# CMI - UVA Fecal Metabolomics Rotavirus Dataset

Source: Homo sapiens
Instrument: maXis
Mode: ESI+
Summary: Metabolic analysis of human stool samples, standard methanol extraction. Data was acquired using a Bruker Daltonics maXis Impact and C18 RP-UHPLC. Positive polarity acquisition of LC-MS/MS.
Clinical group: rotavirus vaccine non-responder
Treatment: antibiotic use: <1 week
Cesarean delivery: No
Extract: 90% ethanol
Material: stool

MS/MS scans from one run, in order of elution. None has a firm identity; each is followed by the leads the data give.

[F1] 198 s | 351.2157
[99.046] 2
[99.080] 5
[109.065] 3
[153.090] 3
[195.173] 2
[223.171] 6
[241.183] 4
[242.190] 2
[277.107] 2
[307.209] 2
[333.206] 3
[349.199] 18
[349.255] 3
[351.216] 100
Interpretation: Ion formula probably C18H32NaO5+. A better scan would help confirm this.

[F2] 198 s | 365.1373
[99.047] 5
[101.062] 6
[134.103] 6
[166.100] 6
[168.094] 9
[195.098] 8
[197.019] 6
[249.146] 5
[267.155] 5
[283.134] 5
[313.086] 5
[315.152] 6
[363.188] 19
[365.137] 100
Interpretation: Not annotated.

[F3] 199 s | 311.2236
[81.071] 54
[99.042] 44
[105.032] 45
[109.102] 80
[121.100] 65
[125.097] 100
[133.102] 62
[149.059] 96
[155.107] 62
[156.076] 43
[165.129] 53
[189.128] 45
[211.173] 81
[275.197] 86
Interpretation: Ion formula probably C18H31O4+.

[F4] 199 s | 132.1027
[86.075] 6
[86.097] 100 = C5H12N+
[87.100] 6
[90.859] 6
[100.942] 5
[118.050] 7
[132.103] 23 = C6H14NO2+ (precursor)
Interpretation: Likely formula C6H13NO2 ([M+H]+, ion C6H14NO2+). A better scan would help confirm this. Estimated probability 0.92.
Ranked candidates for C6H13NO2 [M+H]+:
- Leucine, CC(C)CC(N)C(=O)O 31%
- other 69%

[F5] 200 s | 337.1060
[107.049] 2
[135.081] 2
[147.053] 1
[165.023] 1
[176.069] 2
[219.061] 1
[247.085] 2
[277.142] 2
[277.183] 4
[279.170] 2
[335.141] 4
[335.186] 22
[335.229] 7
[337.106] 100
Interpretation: Ion formula C18H18NaO5+; adduct and structure open. This ion alone may not settle the call.

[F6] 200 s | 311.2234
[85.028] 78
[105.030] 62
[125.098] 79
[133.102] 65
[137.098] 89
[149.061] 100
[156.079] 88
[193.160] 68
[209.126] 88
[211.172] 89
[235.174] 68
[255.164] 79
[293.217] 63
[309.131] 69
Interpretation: Ion formula C18H31O4+; adduct and structure open. Some main peaks are unassigned, so the spectrum may be mixed.

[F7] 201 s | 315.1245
[85.027] 10
[105.034] 30 = C7H5O+
[149.061] 100 = C9H9O2+
[150.065] 9
[209.117] 6
[255.162] 5
Interpretation: Tentatively Diethylene glycol dibenzoate, O=C(OCCOCCOC(=O)c1ccccc1)c1ccccc1 or a related isomer (C18H18O5, [M+H]+). A better scan would help confirm this. Estimated probability 0.54.
Ranked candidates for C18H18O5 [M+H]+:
- Diethylene glycol dibenzoate, O=C(OCCOCCOC(=O)c1ccccc1)c1ccccc1 46%
- other 54%

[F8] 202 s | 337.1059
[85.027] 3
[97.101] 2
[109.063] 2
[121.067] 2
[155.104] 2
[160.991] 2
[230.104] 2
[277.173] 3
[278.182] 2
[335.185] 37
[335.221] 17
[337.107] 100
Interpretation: Ion formula C18H18NaO5+; adduct and structure open. This ion alone may not settle the call.

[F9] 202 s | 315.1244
[77.039] 6 = C6H5+ phenyl
[85.028] 12 = C4H5O2+
[105.034] 43 = C7H5O+ benzoyl
[149.060] 100 = C9H9O2+
[150.064] 12
[255.161] 7
[287.137] 4
Interpretation: Likely Diethylene glycol dibenzoate, O=C(OCCOCCOC(=O)c1ccccc1)c1ccccc1 (C18H18O5, [M+H]+). Estimated probability 0.79.
Ranked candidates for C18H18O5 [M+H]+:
- Diethylene glycol dibenzoate, O=C(OCCOCCOC(=O)c1ccccc1)c1ccccc1 79%
- other 21%

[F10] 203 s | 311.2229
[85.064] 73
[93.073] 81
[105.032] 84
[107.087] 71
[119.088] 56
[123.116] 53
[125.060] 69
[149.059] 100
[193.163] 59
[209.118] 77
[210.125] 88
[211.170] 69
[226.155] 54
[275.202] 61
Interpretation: Likely formula C18H30O4 ([M+H]+, ion C18H31O4+). Some main peaks are unassigned, so the spectrum may be mixed.

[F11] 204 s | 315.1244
[85.029] 18 = C4H5O2+
[105.034] 32 = C7H5O+
[106.037] 5
[149.061] 100 = C9H9O2+
[150.063] 11
[209.117] 9
[255.163] 5
Interpretation: Tentatively Diethylene glycol dibenzoate, O=C(OCCOCCOC(=O)c1ccccc1)c1ccccc1 or a related isomer (C18H18O5, [M+H]+). A better scan would help confirm this. Estimated probability 0.54.
Ranked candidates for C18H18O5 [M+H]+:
- Diethylene glycol dibenzoate, O=C(OCCOCCOC(=O)c1ccccc1)c1ccccc1 46%
- other 54%

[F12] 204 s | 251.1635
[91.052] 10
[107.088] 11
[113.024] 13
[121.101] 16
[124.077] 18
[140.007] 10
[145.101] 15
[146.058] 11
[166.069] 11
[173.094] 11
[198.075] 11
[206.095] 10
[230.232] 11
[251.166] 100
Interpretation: Ion formula probably C15H23O3+. The call may need more than this one scan.

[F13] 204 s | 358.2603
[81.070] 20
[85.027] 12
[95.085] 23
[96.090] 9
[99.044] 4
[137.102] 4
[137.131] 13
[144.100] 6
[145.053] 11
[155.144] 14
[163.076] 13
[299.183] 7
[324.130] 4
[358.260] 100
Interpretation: Ion formula probably C19H36NO5+. A better scan would help confirm this.

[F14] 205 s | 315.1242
[85.029] 33 = C4H5O2+
[105.034] 37 = C7H5O+
[106.039] 6
[123.081] 5 = C8H11O+
[149.060] 100 = C9H9O2+
[150.064] 10
[209.121] 5
[255.159] 12
Interpretation: Tentatively Diethylene glycol dibenzoate, O=C(OCCOCCOC(=O)c1ccccc1)c1ccccc1 (C18H18O5, [M+H]+). Estimated probability 0.60.
Ranked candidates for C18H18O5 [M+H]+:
- Diethylene glycol dibenzoate, O=C(OCCOCCOC(=O)c1ccccc1)c1ccccc1 60%
- other 40%

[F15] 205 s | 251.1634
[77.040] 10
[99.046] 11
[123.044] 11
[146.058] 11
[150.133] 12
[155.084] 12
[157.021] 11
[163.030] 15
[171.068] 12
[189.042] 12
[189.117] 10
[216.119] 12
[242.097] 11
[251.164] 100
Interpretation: No confident match or formula.

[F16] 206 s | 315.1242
[85.028] 20 = C4H5O2+
[105.035] 25 = C7H5O+
[149.061] 100 = C9H9O2+
[150.062] 8
Interpretation: Tentatively Diethylene glycol dibenzoate, O=C(OCCOCCOC(=O)c1ccccc1)c1ccccc1 or a related isomer (C18H18O5, [M+H]+). A better scan would help confirm this. Estimated probability 0.54.
Ranked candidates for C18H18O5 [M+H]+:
- Diethylene glycol dibenzoate, O=C(OCCOCCOC(=O)c1ccccc1)c1ccccc1 46%
- other 54%

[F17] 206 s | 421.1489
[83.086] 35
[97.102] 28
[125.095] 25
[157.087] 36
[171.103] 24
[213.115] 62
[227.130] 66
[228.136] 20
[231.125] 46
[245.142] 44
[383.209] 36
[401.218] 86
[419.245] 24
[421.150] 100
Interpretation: Ion formula C19H26NaO9+; adduct and structure open. This ion alone may not settle the call.

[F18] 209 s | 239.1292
[77.039] 9 = C6H5+
[105.034] 100 = C7H5O+
[106.038] 5
[138.055] 10
[163.076] 75 = C10H11O2+
[164.080] 15
[196.134] 7
Interpretation: Likely formula C13H18O4 ([M+H]+, ion C13H19O4+). A better scan would help confirm this. Estimated probability 0.88.

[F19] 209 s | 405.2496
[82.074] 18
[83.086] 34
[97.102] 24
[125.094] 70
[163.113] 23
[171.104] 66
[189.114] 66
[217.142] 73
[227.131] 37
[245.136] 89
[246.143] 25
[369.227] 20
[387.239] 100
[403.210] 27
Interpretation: Ion formula probably C20H37O8+.

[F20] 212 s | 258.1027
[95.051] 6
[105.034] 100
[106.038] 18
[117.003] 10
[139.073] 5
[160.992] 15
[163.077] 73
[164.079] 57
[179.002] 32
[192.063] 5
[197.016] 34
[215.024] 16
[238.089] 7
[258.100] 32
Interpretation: Reads as calcium adduct ion (CaC10H20NO4+). Estimated probability 0.52.

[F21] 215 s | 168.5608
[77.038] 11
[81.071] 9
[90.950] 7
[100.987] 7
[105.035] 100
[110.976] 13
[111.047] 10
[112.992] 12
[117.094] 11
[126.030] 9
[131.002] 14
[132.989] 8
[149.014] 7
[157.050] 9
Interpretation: No confident match or formula.

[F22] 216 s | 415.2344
[89.061] 34 = C4H9O2+
[97.102] 12 = C7H13+
[105.034] 19 = C7H5O+
[107.086] 18 = C8H11+
[115.040] 13 = C5H7O3+
[117.073] 12
[125.097] 31 = C8H13O+
[149.060] 100 = C9H9O2+
[171.104] 19
[175.111] 12
[189.113] 17 = C9H17O4+
[193.088] 19 = C11H13O3+
[227.132] 26
[415.234] 39 = C21H35O8+ (precursor)
Interpretation: Ion formula C21H35O8+; adduct and structure open. A better scan would help confirm this. Estimated probability 0.90.

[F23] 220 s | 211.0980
[105.034] 51 = C7H5O+ benzoyl
[106.035] 5
[149.061] 100 = C9H9O2+
[150.066] 11
[175.148] 4
Interpretation: Likely 2-(2-Hydroxyethoxy)ethyl benzoate, O=C(OCCOCCO)c1ccccc1 (C11H14O4, [M+H]+). A better scan would help confirm this. Estimated probability 0.74.
Ranked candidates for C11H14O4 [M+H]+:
- 2-(2-Hydroxyethoxy)ethyl benzoate, O=C(OCCOCCO)c1ccccc1 74%
- other 26%

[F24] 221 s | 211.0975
[105.033] 51 = C7H5O+
[106.037] 5
[123.081] 6 = C8H11O+
[149.061] 100 = C9H9O2+
[150.063] 19
[162.007] 4
[175.147] 7
[207.089] 5
Interpretation: Likely formula C11H14O4 ([M+H]+, ion C11H15O4+). A better scan would help confirm this. Estimated probability 0.87.
Ranked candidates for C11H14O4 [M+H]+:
- 2-(2-Hydroxyethoxy)ethyl benzoate, O=C(OCCOCCO)c1ccccc1 34%
- 2-(methoxymethoxy)ethyl benzoate, COCOCCOC(=O)c1ccccc1 17%
- other 49%

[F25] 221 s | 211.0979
[81.031] 5
[81.069] 7
[85.064] 6 = C5H9O+
[95.051] 5
[105.033] 66 = C7H5O+
[106.033] 4
[135.120] 8
[147.121] 4
[148.125] 7
[149.060] 100 = C9H9O2+
[150.065] 10
[175.115] 8
[183.151] 5
[193.123] 11
Interpretation: Ion formula C11H15O4+; adduct and structure open. A better scan would help confirm this. Estimated probability 0.97.
Ranked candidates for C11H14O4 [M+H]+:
- 2-(2-Hydroxyethoxy)ethyl benzoate, O=C(OCCOCCO)c1ccccc1 13%
- other 87%

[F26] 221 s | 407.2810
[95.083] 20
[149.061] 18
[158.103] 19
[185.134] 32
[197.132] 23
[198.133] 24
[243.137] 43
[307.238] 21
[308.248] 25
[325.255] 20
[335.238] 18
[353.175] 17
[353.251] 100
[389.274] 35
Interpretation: Ion formula C24H39O5+; adduct and structure open.

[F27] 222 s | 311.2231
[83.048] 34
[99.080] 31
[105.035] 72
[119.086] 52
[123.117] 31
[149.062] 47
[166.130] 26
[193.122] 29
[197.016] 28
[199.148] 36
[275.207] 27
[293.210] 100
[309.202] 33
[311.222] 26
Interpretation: Likely formula C18H30O4 ([M+H]+, ion C18H31O4+). Some main peaks are unassigned, so the spectrum may be mixed.

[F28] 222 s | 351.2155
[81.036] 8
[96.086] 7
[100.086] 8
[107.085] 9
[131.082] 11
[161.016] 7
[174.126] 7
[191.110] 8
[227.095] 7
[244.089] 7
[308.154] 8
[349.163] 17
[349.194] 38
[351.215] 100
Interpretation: Ion formula probably C18H32NaO5+. This ion alone may not settle the call.

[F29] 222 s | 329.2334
[81.069] 34
[83.047] 26
[95.086] 18 = C7H11+
[99.080] 36 = C6H11O+
[105.033] 45 = C7H5O+
[109.100] 23
[139.111] 30
[149.060] 70 = C9H9O2+
[155.112] 18
[157.122] 33 = C9H17O2+
[163.115] 30
[211.136] 48
[293.211] 100 = C18H29O3+
[294.213] 25
Interpretation: Ion formula probably C18H33O5+. A better scan would help confirm this. Estimated probability 0.90.
Ranked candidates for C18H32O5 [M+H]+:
- CCCCCC1CCCCCC(O)CC(O)C(O)C=CC(=O)O1 9%
- Gliomasolide E, CCCCCC1CCCC(O)CC(O)CC(O)CC=CC(=O)O1 5%
- other 86%
